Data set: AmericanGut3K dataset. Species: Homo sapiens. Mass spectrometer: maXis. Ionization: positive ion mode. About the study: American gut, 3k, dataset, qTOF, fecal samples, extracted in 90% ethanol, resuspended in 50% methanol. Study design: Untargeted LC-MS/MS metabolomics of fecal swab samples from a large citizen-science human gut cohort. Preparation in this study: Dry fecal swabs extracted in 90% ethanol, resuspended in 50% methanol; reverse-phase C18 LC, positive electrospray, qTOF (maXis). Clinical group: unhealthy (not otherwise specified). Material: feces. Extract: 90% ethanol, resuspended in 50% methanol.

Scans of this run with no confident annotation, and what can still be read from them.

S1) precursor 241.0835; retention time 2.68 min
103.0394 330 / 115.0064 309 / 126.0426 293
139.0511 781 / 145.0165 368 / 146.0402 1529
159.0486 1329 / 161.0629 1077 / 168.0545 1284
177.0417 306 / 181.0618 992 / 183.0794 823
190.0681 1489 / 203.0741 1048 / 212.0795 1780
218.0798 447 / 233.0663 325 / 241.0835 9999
Mass differences fit C2H4O2 to 181.0618. Small ions: 103.0394 C4H7O3+. No confident formula. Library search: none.

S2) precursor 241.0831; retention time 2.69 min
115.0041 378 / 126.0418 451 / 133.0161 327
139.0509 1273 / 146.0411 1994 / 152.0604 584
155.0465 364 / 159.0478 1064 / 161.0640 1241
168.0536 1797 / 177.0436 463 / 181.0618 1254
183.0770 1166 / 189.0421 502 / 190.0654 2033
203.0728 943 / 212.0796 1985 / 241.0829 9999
Mass differences fit C2H4O2 to 181.0618. No confident formula. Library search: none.

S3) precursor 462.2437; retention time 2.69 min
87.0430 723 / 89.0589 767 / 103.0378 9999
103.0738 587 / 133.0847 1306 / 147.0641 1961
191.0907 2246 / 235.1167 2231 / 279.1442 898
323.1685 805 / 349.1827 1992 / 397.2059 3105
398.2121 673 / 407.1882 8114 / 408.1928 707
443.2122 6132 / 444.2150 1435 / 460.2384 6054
Small ions: 103.0378 C4H7O3+, 89.0589 C4H9O2+, 87.0430 C4H7O2+. No confident formula. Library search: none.

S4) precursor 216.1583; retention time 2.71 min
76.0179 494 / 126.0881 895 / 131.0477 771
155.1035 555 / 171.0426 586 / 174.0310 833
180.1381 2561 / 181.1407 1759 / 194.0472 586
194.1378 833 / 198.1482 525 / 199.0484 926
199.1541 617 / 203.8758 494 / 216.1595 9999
The ion is C11H22NO3+. A better scan would help confirm this.

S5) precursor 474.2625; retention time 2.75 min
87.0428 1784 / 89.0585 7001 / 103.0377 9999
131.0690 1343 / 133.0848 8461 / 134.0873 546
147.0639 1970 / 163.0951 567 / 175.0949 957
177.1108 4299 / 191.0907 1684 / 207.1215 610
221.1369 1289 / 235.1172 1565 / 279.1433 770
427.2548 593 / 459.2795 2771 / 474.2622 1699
Small ions: 89.0585 C4H9O2+, 87.0428 C4H7O2+. Often a marker: 89.0585 (polyethylene glycol unit); isomers are possible. Formula candidates: C22H40N3O6S+, score 0.30; C25H36N3O6+, score 0.15. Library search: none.

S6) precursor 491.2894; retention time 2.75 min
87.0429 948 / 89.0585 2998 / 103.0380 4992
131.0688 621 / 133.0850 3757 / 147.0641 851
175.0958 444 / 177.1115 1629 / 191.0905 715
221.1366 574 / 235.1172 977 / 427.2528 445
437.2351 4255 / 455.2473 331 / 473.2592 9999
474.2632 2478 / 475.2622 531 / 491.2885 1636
Tentative composition C28H44O5P+. The call may need more than this one scan.

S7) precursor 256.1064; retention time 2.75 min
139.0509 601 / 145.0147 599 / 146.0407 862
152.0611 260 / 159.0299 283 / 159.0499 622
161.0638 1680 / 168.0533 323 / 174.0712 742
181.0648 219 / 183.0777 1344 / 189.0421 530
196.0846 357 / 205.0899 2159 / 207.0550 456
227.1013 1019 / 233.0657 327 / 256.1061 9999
Mass differences fit C2H4O2 to 196.0846. No confident formula. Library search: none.

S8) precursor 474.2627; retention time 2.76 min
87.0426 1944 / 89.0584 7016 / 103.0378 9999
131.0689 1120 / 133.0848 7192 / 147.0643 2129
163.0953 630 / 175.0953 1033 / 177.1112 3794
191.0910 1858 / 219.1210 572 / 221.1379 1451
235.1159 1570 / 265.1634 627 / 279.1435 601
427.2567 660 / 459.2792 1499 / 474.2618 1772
Small ions: 103.0378 C4H7O3+. Formula candidates: C22H40N3O6S+, score 0.21. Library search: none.

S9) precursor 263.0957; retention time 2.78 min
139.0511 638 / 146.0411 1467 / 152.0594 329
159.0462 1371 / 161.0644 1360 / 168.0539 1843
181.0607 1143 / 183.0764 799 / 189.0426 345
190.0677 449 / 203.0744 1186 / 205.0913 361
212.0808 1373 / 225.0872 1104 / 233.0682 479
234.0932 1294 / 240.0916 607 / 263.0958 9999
Mass differences fit C2H4O2 to 203.0744. No confident formula. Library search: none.

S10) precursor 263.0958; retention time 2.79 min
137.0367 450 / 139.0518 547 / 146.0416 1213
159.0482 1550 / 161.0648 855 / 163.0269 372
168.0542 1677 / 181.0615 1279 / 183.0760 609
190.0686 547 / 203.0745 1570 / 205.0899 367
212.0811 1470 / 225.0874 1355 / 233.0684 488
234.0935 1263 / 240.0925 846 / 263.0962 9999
Mass differences fit C2H4O2 to 203.0745. No confident formula. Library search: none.

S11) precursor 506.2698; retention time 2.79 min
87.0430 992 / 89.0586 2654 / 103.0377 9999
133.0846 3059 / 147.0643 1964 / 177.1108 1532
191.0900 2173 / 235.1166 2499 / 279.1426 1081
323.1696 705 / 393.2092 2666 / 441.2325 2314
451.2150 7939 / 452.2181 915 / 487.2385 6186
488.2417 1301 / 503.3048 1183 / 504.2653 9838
Small ions: 103.0377 C4H7O3+, 89.0586 C4H9O2+, 87.0430 C4H7O2+. Often a marker: 89.0586 (polyethylene glycol unit); isomers are possible. No confident formula. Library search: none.

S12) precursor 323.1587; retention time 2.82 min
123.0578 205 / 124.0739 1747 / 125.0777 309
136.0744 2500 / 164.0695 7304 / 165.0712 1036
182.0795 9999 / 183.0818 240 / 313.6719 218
Tentative composition C16H23N2O5+. A better scan would help confirm this.

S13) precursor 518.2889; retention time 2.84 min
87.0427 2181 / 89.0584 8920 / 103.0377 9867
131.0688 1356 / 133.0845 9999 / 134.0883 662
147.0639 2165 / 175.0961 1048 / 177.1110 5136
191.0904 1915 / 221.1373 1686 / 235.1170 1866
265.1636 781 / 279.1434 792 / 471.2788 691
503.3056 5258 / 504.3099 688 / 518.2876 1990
Formula candidates: C24H44N3O7S+, score 0.09. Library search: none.

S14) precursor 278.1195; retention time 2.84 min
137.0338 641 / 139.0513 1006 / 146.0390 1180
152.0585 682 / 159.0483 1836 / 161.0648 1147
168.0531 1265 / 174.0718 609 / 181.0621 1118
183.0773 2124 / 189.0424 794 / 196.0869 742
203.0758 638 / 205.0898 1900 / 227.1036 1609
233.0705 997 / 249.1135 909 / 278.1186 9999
Tentative composition C18H16NO2+. A better scan would help confirm this.

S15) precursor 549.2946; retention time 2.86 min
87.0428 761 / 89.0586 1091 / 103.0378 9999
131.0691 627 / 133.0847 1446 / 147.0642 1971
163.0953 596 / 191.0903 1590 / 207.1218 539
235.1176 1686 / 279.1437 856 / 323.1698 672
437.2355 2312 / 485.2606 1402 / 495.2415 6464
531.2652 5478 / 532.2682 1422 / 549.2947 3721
Small ions: 103.0378 C4H7O3+, 89.0586 C4H9O2+. No confident formula. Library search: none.
